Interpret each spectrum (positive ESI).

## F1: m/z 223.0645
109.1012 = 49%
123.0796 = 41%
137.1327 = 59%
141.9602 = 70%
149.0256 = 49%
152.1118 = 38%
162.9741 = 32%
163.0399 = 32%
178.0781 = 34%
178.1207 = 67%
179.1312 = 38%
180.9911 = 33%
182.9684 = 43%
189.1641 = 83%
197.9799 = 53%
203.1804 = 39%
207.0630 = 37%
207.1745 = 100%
Formula: undetermined. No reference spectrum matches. It comes off at 8.4 min.

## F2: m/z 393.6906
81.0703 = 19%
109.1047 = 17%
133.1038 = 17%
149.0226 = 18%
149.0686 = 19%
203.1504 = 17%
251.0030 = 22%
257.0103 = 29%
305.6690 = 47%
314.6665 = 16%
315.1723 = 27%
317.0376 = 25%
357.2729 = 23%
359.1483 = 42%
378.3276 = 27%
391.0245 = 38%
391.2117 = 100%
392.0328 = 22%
Fragments with one fitting formula: 81.0703 C6H9+. Formula: undetermined. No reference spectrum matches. It comes off at 8.5 min.

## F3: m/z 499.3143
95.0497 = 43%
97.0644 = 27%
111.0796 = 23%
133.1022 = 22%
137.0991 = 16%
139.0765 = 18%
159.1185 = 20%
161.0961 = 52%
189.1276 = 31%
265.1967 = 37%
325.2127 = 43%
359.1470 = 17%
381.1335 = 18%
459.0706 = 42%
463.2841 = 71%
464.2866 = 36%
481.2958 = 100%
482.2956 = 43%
Fragments with one fitting formula: 159.1185 C12H15+, 133.1022 C10H13+. Formula: undetermined. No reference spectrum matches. It comes off at 8.6 min.

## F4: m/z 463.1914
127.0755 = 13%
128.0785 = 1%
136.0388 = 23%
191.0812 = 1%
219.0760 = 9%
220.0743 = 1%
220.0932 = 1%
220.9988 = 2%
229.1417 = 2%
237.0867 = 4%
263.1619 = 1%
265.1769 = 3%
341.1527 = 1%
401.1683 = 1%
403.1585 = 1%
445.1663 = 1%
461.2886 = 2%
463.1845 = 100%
Ranked ion formulas (unconfirmed): C23H31N2O6S+ (score 0.09, explains 84%). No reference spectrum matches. It comes off at 8.7 min.

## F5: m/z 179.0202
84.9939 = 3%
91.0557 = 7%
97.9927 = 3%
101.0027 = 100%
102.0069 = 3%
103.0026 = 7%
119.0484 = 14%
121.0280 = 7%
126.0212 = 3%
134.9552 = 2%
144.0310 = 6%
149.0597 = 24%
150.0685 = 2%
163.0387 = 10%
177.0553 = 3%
Fragments with one fitting formula: 103.0026 C3H3O4+. Formula: undetermined. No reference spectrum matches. It comes off at 9.2 min.

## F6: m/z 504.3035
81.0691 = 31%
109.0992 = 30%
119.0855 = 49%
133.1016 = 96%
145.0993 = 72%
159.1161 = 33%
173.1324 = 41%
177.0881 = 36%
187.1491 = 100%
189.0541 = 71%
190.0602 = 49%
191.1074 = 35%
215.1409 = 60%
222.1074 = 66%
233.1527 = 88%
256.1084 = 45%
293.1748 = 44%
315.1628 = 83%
Fragments with one fitting formula: 133.1016 C10H13+, 119.0855 C9H11+. Formula: undetermined. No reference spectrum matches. It comes off at 9.3 min.

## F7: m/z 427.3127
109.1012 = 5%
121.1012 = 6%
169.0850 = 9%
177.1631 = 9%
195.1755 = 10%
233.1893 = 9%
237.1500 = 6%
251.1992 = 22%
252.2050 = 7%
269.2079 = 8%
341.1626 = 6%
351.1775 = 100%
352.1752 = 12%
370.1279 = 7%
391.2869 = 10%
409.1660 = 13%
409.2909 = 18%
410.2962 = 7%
Fragments with one fitting formula: 121.1012 C9H13+, 109.1012 C8H13+. Formula: undetermined. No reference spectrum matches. It comes off at 9.4 min.

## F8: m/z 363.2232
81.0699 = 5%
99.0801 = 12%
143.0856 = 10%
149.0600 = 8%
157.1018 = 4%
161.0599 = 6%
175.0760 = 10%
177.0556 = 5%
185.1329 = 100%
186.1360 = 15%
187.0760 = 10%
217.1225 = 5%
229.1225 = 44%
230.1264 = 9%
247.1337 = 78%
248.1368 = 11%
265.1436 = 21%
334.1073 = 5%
Fragments with one fitting formula: 143.0856 C11H11+, 81.0699 C6H9+. Formula: undetermined. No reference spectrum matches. It comes off at 9.5 min.

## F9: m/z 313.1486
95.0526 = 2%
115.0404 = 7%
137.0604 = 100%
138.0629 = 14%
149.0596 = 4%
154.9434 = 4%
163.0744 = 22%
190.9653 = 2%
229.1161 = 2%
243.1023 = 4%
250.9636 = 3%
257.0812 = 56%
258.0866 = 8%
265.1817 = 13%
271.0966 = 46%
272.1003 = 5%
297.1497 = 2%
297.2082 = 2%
Ion formula probably C19H21O4+. It comes off at 9.6 min.
Peak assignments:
- 115.0404: C5H7O3+
- 137.0604: C8H9O2+
- 163.0744: C10H11O2+
- 257.0812: C15H13O4+
- 271.0966: C16H15O4+

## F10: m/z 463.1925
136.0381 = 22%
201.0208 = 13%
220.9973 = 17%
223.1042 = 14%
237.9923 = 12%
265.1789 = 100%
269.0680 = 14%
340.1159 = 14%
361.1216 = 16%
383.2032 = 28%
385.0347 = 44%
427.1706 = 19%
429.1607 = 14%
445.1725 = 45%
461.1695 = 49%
Ion formula probably C23H33ClNaO6+. This ion alone may not settle the call. It comes off at 9.8 min.

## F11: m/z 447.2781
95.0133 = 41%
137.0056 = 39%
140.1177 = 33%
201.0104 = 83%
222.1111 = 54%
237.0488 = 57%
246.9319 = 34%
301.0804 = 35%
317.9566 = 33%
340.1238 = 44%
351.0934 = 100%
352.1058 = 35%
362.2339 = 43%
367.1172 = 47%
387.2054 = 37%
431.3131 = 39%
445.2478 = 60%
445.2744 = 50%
Ion formula probably C24H40NaO6+. This ion alone may not settle the call. It comes off at 9.8 min.

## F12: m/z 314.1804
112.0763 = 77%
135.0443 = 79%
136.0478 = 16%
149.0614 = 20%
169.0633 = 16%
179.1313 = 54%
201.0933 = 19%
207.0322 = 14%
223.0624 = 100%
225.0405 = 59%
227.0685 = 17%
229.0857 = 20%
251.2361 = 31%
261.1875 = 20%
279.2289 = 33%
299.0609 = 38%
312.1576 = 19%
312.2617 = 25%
Formula: undetermined. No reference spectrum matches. It comes off at 9.9 min.

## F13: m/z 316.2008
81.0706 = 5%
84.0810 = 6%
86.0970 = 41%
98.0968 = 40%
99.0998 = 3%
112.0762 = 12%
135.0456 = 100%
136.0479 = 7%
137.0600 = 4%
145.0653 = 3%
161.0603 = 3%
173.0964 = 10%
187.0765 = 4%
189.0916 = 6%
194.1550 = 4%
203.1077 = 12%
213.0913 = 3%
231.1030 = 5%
Fragments with one fitting formula: 98.0968 C6H12N+, 86.0970 C5H12N+, 84.0810 C5H10N+. Formula: undetermined. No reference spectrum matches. It comes off at 10.2 min.

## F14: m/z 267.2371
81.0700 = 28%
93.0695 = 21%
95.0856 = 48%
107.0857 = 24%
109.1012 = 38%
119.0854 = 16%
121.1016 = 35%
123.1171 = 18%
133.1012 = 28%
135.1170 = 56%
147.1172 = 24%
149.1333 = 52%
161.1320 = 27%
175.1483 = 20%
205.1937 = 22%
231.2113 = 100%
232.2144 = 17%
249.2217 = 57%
Formula: undetermined. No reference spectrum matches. It comes off at 10.2 min.

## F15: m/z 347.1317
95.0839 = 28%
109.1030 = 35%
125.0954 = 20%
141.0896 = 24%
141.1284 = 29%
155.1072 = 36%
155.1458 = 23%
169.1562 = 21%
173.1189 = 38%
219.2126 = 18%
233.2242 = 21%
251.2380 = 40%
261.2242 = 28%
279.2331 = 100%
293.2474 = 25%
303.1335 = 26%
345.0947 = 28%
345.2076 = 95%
Fragments with one fitting formula: 141.1284 C9H17O+. Formula: undetermined. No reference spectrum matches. It comes off at 10.3 min.

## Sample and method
Mass spectrometer: Maxis II HD Bruker q-TOF
Study design: A spectral library dataset of NIH natural products plate 15 acquired with different MS/MS precursor filtering (isolation) windows from 0.5 to 10 Da. The design tests how window width affects acquisition; blanks are included.
Method: filtering window 5 Da
Material: NIH natural products library plate 15
Title: Filtering window from 0.5 to 10 Da - NIH natural products plate 15
